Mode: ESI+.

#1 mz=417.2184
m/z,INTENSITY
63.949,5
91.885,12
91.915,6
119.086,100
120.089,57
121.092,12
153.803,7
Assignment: Low-mass fragments fit 119.086 C9H11+. Formula candidates: C26H29N2O3+ 0.40. Elutes at 4.4 min.

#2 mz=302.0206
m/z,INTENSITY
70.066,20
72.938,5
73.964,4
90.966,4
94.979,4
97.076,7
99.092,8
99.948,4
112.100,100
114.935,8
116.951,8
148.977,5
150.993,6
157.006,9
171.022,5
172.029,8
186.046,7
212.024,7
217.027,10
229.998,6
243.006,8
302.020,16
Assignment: Low-mass fragments fit 99.092 C5H11N2+, 97.076 C5H9N2+, 70.066 C4H8N+. Commonly read as 70.066 (proline immonium), though other structures fit. Elutes at 4.0 min.

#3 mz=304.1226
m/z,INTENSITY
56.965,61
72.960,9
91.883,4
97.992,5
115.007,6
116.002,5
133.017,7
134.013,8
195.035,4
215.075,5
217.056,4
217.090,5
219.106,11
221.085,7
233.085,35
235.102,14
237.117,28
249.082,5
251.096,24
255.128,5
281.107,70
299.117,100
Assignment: Reads as calcium adduct ion (CaC15H22NO3+). Elutes at 4.5 min.

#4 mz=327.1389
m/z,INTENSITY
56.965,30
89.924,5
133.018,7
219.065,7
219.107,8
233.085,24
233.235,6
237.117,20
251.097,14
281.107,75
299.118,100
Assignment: Reads as calcium adduct ion (CaC17H23N2O2+). Elutes at 4.5 min.

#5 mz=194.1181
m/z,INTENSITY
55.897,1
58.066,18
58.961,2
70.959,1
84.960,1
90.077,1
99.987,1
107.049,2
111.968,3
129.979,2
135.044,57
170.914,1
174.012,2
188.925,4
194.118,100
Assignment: The ion is C11H16NO2+. This scan alone may not settle the call. Elutes at 4.1 min.
Annotated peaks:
- 58.066 = C3H8N+
- 107.049 = C7H7O+ (C4H9NO lost)
- 135.044 = C8H7O2+ (C3H9N lost)
- 194.118 = C11H16NO2+ precursor
Chance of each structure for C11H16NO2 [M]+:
- (4-carboxyphenyl)methyl-trimethylazanium, C[N+](C)(C)Cc1ccc(C(=O)O)cc1, p=0.47
- (3-carboxyphenyl)methyl-trimethylazanium, C[N+](C)(C)Cc1cccc(C(=O)O)c1, p=0.04
- something else, p=0.49

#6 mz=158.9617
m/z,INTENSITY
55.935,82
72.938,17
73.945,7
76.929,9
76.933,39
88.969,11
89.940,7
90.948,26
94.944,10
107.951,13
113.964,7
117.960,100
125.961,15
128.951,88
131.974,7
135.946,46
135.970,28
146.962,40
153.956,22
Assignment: Likely inorganic or metal-containing ion. Elutes at 5.0 min.

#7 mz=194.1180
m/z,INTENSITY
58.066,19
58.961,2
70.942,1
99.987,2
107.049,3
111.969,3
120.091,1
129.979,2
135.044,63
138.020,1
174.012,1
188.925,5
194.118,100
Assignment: Tentatively (4-carboxyphenyl)methyl-trimethylazanium, C[N+](C)(C)Cc1ccc(C(=O)O)cc1 (C11H16NO2, [M]+). Elutes at 4.9 min.
Annotated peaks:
- 58.066 = C3H8N+
- 107.049 = C7H7O+ (C4H9NO lost)
- 135.044 = C8H7O2+ (C3H9N lost)
- 194.118 = C11H16NO2+ precursor
Chance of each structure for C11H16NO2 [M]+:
- (4-carboxyphenyl)methyl-trimethylazanium, C[N+](C)(C)Cc1ccc(C(=O)O)cc1, p=0.58
- (3-carboxyphenyl)methyl-trimethylazanium, C[N+](C)(C)Cc1cccc(C(=O)O)c1, p=0.06
- something else, p=0.36

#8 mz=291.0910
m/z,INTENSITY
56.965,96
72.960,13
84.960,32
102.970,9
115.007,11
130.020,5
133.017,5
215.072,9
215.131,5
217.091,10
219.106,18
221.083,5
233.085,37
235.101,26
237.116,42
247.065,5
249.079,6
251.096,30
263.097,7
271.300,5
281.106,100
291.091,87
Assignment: Reads as calcium adduct ion (CaC14H19O4+). Elutes at 4.5 min.

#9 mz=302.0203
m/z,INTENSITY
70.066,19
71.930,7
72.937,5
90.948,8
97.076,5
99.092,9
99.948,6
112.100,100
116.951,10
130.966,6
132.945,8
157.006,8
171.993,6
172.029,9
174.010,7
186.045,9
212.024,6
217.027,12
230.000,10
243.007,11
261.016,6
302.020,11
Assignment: Low-mass fragments fit 99.092 C5H11N2+, 97.076 C5H9N2+, 70.066 C4H8N+. Commonly read as 70.066 (proline immonium), though other structures fit. Elutes at 4.9 min.

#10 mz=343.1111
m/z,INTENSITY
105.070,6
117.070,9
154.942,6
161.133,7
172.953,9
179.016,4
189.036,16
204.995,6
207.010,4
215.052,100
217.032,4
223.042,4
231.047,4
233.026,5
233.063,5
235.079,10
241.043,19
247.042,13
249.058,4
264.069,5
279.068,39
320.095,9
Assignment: Low-mass fragments fit 161.133 C12H17+, 117.070 C9H9+, 105.070 C8H9+. Elutes at 4.5 min.

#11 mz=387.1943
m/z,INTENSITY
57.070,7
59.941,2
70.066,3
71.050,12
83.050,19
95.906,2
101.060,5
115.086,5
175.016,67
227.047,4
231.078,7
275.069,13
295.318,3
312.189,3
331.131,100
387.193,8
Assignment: Tentative composition C21H27N2O5+. Elutes at 4.3 min.
Annotated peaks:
- 57.070 = C4H9+
- 71.050 = C4H7O+
- 83.050 = C5H7O+
- 101.060 = C5H9O2+
- 115.086 = C5H11N2O+
- 227.047 = C12H7N2O3+
- 231.078 = C12H11N2O3+
- 331.131 = C17H19N2O5+ (C4H8 lost)
- 387.193 = C21H27N2O5+ precursor

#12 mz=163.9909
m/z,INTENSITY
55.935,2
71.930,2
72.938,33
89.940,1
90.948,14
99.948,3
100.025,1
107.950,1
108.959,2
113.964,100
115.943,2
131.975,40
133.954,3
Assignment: Likely inorganic or metal-containing ion. Elutes at 4.5 min.

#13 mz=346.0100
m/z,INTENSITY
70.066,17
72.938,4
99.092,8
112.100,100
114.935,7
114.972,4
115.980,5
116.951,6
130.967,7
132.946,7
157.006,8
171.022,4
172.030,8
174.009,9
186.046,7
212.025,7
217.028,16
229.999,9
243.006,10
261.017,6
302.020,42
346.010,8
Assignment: Losses from the precursor: CO2 to 302.020. Low-mass fragments fit 99.092 C5H11N2+, 70.066 C4H8N+. Commonly read as 70.066 (proline immonium), though other structures fit. Elutes at 4.5 min.

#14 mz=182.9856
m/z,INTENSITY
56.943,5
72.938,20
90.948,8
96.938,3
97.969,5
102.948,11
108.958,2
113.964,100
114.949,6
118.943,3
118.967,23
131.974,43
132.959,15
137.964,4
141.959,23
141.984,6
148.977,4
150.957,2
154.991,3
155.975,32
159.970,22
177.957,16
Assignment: Likely inorganic or metal-containing ion. Elutes at 5.3 min.

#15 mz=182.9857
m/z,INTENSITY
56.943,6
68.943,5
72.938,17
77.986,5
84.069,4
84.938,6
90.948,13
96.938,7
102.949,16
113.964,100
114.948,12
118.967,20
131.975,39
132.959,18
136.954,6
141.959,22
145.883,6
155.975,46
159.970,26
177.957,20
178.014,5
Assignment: Likely inorganic or metal-containing ion. Elutes at 4.1 min.

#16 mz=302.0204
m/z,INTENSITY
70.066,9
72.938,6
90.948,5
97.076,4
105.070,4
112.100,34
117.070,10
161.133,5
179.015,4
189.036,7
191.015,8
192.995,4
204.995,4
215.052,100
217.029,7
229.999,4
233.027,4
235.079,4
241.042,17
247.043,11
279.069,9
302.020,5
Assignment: Low-mass fragments fit 70.066 C4H8N+. Elutes at 4.5 min.

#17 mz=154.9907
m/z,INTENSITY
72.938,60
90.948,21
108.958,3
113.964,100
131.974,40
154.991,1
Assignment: Likely inorganic or metal-containing ion. Elutes at 5.2 min.

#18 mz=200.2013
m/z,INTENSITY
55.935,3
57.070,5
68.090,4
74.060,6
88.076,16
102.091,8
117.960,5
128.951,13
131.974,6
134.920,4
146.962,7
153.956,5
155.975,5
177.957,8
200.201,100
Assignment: Ion C12H26NO+, likely [M+H]+ of C12H25NO; structure open. Elutes at 4.9 min.

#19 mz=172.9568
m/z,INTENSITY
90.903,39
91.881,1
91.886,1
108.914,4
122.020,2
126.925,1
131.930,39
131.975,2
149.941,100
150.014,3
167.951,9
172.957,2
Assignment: Likely inorganic or metal-containing ion. Elutes at 5.4 min.

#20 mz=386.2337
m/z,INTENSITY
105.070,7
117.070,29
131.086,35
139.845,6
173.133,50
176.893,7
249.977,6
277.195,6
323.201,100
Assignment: Tentatively CC(C(=O)O)c1ccc(CCCCCc2ccc(C(C)C(=O)O)cc2)cc1 (C23H28O4, [M+NH4]+). Elutes at 4.9 min.
Annotated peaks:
- 105.070 = C8H9+
- 117.070 = C9H9+
- 131.086 = C10H11+
- 173.133 = C13H17+
- 277.195 = C21H25+
- 323.201 = C22H27O2+ (CH5NO2 lost)
Chance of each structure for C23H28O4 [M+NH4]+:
- CC(C(=O)O)c1ccc(CCCCCc2ccc(C(C)C(=O)O)cc2)cc1, p=0.53
- 2-[4-[7-[4-(carboxymethyl)phenyl]heptyl]phenyl]acetic acid, O=C(O)Cc1ccc(CCCCCCCc2ccc(CC(=O)O)cc2)cc1, p=0.09
- CC(C(=O)O)c1ccc(CC(C)(C)Cc2ccc(C(C)C(=O)O)cc2)cc1, p=0.05
- something else, p=0.33

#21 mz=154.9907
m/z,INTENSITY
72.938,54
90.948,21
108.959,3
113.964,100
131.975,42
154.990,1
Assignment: Likely inorganic or metal-containing ion. Elutes at 4.4 min.

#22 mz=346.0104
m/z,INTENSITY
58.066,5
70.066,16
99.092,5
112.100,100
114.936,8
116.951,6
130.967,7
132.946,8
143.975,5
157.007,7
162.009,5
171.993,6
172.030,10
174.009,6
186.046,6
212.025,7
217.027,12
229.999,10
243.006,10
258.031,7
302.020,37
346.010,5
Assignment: Losses from the precursor: CO2 to 302.020. Low-mass fragments fit 99.092 C5H11N2+, 70.066 C4H8N+. Commonly read as 70.066 (proline immonium), though other structures fit. Elutes at 5.0 min.

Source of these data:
Organism or sample type: Homo sapiens
Instrument: Q Exactive
Study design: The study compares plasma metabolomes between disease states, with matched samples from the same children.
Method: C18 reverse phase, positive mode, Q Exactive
Material: blood plasma
Extract: methanol-water 4:1
Clinical group: other illness (unspecified)
Dataset: Kawasaki Disease - Blood Plasma - Untargeted LC-MS
MassIVE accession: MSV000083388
